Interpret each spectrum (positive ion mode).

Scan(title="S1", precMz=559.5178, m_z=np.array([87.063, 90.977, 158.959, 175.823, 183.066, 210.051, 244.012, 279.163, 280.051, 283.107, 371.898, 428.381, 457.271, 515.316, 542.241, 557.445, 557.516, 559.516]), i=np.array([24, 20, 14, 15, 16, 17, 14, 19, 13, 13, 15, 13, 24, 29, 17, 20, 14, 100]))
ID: Ion formula probably C34H68N2NaO2+. This ion alone may not settle the call. Much of the strong signal is not assigned to this ion. Retention time: 661 s.

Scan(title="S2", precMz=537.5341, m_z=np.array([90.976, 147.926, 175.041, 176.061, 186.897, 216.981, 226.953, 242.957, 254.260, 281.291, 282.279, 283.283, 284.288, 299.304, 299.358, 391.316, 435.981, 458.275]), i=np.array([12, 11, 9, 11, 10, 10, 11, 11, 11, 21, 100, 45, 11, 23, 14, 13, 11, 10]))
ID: Ion formula probably C34H69N2O2+. Much of the strong signal is not assigned to this ion. Retention time: 664 s.

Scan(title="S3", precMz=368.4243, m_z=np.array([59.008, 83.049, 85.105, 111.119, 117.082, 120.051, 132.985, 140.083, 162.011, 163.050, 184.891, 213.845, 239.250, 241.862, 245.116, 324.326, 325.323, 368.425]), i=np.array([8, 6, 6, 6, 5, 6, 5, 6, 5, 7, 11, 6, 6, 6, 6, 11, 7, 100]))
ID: Ion formula probably C25H54N+. This scan alone may not settle the call. Retention time: 666 s.

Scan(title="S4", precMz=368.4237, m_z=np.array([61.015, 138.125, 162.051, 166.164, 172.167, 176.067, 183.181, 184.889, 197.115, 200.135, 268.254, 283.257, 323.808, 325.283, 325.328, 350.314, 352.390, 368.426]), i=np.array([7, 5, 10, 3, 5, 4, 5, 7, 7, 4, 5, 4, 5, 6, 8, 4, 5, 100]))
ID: The ion is C25H54N+. This scan alone may not settle the call. Retention time: 697 s.

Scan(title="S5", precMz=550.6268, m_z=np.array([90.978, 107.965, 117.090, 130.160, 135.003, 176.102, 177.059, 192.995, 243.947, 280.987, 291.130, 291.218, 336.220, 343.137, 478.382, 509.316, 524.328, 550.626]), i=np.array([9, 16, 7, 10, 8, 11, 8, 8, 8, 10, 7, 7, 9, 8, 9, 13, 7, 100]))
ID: Ion formula probably C38H80N+. This scan alone may not settle the call. Retention time: 712 s.

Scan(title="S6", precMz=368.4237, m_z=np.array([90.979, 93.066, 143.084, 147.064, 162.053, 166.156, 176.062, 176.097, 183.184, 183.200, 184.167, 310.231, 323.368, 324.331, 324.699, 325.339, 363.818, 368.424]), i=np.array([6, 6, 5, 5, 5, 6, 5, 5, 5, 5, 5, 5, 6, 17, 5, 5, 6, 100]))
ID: Ion formula probably C25H54N+. This scan alone may not settle the call. Retention time: 729 s.

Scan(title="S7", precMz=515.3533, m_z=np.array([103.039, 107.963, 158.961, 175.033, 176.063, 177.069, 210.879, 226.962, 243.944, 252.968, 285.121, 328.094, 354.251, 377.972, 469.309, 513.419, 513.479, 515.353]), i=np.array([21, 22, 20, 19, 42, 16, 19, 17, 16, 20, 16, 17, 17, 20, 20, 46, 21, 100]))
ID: Mass differences fit C2H6O to 469.309. Fragments with one fitting formula: 103.039 C4H7O3+. No confident formula. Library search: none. Retention time: 768 s.

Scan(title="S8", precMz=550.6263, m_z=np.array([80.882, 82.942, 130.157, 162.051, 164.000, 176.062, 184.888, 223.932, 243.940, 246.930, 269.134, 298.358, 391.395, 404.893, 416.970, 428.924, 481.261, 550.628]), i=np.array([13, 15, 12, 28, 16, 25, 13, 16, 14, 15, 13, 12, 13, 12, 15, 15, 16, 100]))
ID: Ion formula probably C38H80N+. This scan alone may not settle the call. Much of the strong signal is not assigned to this ion. Retention time: 777 s.

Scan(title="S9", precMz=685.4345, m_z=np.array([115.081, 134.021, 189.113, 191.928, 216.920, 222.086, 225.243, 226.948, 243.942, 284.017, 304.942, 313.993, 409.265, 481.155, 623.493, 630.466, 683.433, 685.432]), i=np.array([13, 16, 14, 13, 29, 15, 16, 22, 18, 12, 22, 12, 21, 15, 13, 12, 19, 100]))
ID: The ion is C42H63NaO4P+. This ion alone may not settle the call. Much of the strong signal is not assigned to this ion. Retention time: 780 s.

Scan(title="S10", precMz=286.1797, m_z=np.array([136.936, 144.042, 146.059, 147.068, 148.006, 148.083, 175.063, 175.106, 176.064, 186.055, 187.059, 188.069, 189.087, 201.225, 202.088, 216.104, 236.812, 286.180]), i=np.array([15, 13, 36, 33, 12, 14, 100, 13, 16, 82, 12, 36, 17, 15, 32, 13, 12, 43]), ion=["", "", "C9H8NO+", "", "", "", "", "", "", "C11H8NO2+", "", "C11H10NO2+ (loss of C7H14)", "", "", "", "", "", "precursor"])
ID: Ion C18H24NO2+, likely [M+H]+ of C18H23NO2; structure open. Retention time: 786 s.
Possible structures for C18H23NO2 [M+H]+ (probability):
- 1-hydroxy-2-(non-1-en-1-yl)quinolin-4-one, CCCCCCCC=Cc1cc(=O)c2ccccc2n1O, p=0.20
- 3-(3-cyclohexylpropyl)-4-hydroxy-1H-quinolin-2-one, O=c1[nH]c2ccccc2c(O)c1CCCC1CCCCC1, p=0.03
- not listed, p=0.77

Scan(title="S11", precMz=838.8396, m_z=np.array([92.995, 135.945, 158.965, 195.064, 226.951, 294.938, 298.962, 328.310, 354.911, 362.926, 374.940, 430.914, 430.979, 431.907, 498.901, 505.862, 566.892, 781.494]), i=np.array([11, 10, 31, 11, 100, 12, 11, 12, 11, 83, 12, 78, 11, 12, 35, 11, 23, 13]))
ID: Likely salt cluster ion: C12H12O24Na13+. This scan alone may not settle the call. Retention time: 793 s.

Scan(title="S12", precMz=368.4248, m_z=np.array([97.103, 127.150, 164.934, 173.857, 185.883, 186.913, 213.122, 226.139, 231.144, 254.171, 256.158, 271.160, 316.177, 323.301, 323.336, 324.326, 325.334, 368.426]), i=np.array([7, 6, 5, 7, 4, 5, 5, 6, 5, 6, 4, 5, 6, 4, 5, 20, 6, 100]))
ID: Ion formula probably C25H54N+. This scan alone may not settle the call. Retention time: 793 s.

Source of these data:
Acquired on: maXis
Study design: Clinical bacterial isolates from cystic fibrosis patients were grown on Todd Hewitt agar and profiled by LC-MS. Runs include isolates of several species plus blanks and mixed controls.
Run type: blank
Study: CF Strains Todd Hewitt Agar
Tags: Cystic fibrosis, bacterial isolates
MassIVE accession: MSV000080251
